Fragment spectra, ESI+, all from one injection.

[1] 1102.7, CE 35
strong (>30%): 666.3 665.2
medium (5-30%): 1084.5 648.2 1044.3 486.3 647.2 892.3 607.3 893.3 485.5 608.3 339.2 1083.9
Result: Tentatively Aureobasidin A, CCC(C)C1NC(=O)C2CCCN2C(=O)C(Cc2ccccc2)N(C)C(=O)C(Cc2ccccc2)NC(=O)C(C(C)C)N(C)C(=O)C(C(C)CC)OC(=O)C(C(C)(C)O)N(C)C(=O)C(CC(C)C)NC(=O)C(C(C)C)N(C)C1=O or a related isomer (C60H92N8O11, [M+H]+). The selected precursor is its M+1 isotope peak. RT 13.5 min.

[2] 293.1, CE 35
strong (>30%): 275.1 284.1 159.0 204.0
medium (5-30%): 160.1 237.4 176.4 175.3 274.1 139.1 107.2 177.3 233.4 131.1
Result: Tentative composition C12H14NaO7+. The call may need more than this one scan. RT 7.0 min.

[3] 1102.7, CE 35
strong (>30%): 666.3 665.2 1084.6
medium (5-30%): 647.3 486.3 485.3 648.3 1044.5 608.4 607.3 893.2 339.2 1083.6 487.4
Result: Tentatively Aureobasidin A, CCC(C)C1NC(=O)C2CCCN2C(=O)C(Cc2ccccc2)N(C)C(=O)C(Cc2ccccc2)NC(=O)C(C(C)C)N(C)C(=O)C(C(C)CC)OC(=O)C(C(C)(C)O)N(C)C(=O)C(CC(C)C)NC(=O)C(C(C)C)N(C)C1=O or a related isomer (C60H92N8O11, [M+H]+). The selected precursor is its M+1 isotope peak. RT 26.2 min.

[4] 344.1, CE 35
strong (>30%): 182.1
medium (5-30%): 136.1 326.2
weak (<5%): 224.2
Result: Tentative composition C15H22NO8+. The call may need more than this one scan. RT 13.5 min.

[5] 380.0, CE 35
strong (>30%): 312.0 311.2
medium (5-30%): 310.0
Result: Likely inorganic or metal-containing ion. This scan alone may not settle the call. RT 47.6 min.

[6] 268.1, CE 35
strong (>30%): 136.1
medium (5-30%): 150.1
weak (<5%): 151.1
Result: [M+H]+ of C10H13N5O4; best candidate, uncertain: Adenosine, Nc1ncnc2c1ncn2C1OC(CO)C(O)C1O. The call may need more than this one scan. RT 13.2 min.
Possible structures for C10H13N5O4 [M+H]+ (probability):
- Adenosine, Nc1ncnc2c1ncn2C1OC(CO)C(O)C1O 52%
- none of these 48%

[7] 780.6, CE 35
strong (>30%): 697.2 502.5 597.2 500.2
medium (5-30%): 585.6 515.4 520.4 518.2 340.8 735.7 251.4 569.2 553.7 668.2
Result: Tentative composition C42H80NNaO8P+. Another ion of the same compound would help confirm this. RT 49.6 min.

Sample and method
Species named by the depositors: Spinacia oleracea
Acquired on: LTQ-FT (Thermo Fisher Scientific)
Sample metadata: treatment: UV cut film; tissue: leaf; organism: Spinacia oleracea; cultivar: Kurohaminstarland
Accession: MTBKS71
